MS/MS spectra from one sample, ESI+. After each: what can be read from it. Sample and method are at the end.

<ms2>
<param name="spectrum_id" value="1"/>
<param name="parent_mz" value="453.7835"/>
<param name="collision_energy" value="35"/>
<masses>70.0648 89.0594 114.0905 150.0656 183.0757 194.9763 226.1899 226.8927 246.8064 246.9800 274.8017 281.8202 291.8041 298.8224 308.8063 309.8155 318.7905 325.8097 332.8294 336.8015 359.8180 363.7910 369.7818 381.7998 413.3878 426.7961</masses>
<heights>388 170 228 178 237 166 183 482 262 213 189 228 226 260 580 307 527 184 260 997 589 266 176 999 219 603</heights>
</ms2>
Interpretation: Likely inorganic or metal-containing ion. Confidence 0.80. RT 7.1 min.

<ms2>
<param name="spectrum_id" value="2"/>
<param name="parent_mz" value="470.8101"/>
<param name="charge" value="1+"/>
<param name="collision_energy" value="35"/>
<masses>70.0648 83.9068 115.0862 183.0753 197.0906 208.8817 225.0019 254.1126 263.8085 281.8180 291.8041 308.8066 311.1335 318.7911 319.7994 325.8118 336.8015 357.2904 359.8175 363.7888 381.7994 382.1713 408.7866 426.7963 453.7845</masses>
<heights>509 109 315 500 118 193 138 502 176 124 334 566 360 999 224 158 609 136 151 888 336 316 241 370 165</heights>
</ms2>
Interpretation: Likely inorganic or metal-containing ion. Confidence 0.80. RT 7.2 min.

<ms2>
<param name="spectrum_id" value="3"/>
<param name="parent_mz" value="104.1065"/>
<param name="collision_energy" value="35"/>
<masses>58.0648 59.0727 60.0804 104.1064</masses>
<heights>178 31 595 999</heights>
<annotation>"C3H8N+ loss of C2H6O" "" "C3H10N+ loss of C2H4O" "precursor"</annotation>
</ms2>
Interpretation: Tentatively Choline, C[N+](C)(C)CCO (C5H14NO, [M]+). Class: Organonitrogen compounds. Confidence 0.58. RT 7.2 min.
Ranked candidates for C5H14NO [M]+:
  Choline, C[N+](C)(C)CCO 58%
  something else 42%

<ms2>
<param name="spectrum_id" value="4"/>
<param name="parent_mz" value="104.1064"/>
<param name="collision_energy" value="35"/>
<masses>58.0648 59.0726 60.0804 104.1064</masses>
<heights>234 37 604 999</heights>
<annotation>"C3H8N+ loss of C2H6O" "" "C3H10N+ loss of C2H4O" "precursor"</annotation>
</ms2>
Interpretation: Tentatively Choline, C[N+](C)(C)CCO (C5H14NO, [M]+). Class: Organonitrogen compounds. Confidence 0.58. RT 7.1 min.
Ranked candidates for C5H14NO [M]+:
  Choline, C[N+](C)(C)CCO 58%
  something else 42%

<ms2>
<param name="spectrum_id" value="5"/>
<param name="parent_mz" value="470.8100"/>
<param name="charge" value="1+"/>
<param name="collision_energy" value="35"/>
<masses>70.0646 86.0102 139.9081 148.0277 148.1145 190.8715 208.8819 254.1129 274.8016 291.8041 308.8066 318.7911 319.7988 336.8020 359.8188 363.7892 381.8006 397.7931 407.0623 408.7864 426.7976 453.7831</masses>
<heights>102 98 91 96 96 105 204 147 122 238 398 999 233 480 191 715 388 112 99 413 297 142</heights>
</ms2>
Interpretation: Likely inorganic or metal-containing ion. Confidence 0.80. RT 7.2 min.

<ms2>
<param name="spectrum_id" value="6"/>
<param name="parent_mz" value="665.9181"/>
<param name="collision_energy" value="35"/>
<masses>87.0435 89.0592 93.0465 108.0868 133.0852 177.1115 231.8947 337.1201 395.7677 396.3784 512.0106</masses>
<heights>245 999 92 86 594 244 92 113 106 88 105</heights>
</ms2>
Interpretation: No formula scored well. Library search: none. The spectrum may be mixed. RT 7.1 min.

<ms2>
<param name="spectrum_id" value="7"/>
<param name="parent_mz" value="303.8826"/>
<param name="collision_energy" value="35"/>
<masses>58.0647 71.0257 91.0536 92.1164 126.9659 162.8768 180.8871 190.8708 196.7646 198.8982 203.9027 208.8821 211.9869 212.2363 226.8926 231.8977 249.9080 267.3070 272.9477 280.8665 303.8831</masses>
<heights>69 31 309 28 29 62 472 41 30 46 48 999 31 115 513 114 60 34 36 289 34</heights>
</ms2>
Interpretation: Likely inorganic or metal-containing ion. Confidence 0.80. RT 7.2 min.

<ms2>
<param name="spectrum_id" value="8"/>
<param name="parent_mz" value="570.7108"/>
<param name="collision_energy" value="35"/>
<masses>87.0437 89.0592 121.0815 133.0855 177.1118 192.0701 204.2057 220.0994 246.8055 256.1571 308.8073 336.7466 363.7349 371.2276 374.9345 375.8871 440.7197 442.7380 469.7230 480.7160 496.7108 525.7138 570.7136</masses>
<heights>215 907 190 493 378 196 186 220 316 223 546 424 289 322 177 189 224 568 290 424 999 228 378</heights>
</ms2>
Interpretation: Likely inorganic or metal-containing ion. Confidence 0.80. RT 7.2 min.

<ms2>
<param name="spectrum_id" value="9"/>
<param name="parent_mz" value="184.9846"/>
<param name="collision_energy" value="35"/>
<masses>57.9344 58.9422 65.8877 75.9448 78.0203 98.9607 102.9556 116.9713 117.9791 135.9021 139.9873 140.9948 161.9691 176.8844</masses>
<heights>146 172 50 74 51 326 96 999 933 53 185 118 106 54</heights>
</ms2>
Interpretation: Likely inorganic or metal-containing ion. Confidence 0.80. RT 7.1 min.

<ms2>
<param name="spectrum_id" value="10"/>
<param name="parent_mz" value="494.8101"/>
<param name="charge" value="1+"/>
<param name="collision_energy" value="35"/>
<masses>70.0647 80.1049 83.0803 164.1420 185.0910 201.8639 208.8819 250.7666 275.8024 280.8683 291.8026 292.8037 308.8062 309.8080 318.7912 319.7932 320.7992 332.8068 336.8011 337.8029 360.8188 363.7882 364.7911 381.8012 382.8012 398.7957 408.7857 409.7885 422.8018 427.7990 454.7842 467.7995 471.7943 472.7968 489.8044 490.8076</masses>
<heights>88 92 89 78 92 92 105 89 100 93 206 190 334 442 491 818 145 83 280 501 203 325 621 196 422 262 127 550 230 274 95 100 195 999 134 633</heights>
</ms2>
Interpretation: Likely inorganic or metal-containing ion. Confidence 0.80. RT 7.1 min.

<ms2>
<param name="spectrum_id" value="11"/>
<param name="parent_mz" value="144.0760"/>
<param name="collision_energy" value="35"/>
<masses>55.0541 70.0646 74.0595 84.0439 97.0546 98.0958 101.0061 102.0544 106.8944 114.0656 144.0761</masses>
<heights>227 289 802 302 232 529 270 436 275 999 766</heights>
<annotation>"C4H7+ loss of CH3N3O2" "C4H8N+ loss of CH2N2O2" "C3H8NO+ loss of C2H2N2O" "C4H6NO+ loss of CH4N2O" "" "" "" "C4H8NO2+ loss of CH2N2" "" "C4H8N3O+ loss of CH2O" "precursor"</annotation>
</ms2>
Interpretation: Tentative composition C5H10N3O2+. Confidence 0.66. RT 7.1 min.
Ranked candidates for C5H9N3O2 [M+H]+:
  cyclocreatine, NC1=NCCN1CC(=O)O 44%
  something else 56%

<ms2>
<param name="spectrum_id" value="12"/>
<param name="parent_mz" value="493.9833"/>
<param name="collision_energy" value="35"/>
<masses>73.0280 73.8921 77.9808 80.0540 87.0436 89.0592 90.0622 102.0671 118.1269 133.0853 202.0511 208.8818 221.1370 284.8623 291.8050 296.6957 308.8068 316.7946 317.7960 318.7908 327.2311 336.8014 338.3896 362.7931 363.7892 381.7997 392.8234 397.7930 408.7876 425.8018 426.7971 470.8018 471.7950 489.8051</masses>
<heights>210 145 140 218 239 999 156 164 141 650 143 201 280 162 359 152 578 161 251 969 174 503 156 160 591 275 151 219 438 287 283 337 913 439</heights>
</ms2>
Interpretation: No formula scored well. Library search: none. The spectrum may be mixed. RT 7.2 min.

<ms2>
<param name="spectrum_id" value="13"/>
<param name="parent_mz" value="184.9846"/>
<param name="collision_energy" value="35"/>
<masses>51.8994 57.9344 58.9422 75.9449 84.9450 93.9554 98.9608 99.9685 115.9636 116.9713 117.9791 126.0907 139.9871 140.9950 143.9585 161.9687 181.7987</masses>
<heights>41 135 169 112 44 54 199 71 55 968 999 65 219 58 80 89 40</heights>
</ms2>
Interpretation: Likely inorganic or metal-containing ion. Confidence 0.80. RT 7.2 min.

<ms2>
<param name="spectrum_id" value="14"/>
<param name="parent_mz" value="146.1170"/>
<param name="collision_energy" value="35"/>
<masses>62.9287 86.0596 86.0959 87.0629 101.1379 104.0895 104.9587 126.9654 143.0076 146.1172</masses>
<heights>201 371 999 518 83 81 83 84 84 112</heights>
<annotation>"" "C4H8NO+ loss of C3H8O" "C5H12N+ loss of C2H4O2" "" "" "" "" "" "" "precursor"</annotation>
</ms2>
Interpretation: Composition C7H16NO2+; not identified further. Class: Carboxylic acids and derivatives. A better scan would help confirm this. Confidence 0.98. RT 7.1 min.

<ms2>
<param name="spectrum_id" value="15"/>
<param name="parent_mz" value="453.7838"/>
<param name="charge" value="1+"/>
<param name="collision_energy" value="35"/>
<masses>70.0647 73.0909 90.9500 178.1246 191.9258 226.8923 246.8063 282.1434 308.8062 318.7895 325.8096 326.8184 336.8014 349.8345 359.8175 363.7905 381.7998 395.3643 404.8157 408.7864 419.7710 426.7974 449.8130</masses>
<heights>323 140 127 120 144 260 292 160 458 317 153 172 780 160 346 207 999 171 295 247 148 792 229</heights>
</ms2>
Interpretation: Likely inorganic or metal-containing ion. Confidence 0.80. RT 7.2 min.

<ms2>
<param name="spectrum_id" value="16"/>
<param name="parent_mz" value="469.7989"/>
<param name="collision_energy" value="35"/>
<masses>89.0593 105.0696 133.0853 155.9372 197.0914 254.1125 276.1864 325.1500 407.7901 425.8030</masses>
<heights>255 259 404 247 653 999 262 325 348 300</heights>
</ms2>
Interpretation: Likely inorganic or metal-containing ion. A better scan would help confirm this. Confidence 0.78. RT 7.2 min.

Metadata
Source: Homo sapiens
Instrument: Obitrap ID-X Tribrid
Time: 2-10 days (fresh, pre-placement)
Method: HILIC, positive ESI, metabolomics
Decomposition stage: Fresh
Clinical group: deceased body donor
Material: tibial bone
Study: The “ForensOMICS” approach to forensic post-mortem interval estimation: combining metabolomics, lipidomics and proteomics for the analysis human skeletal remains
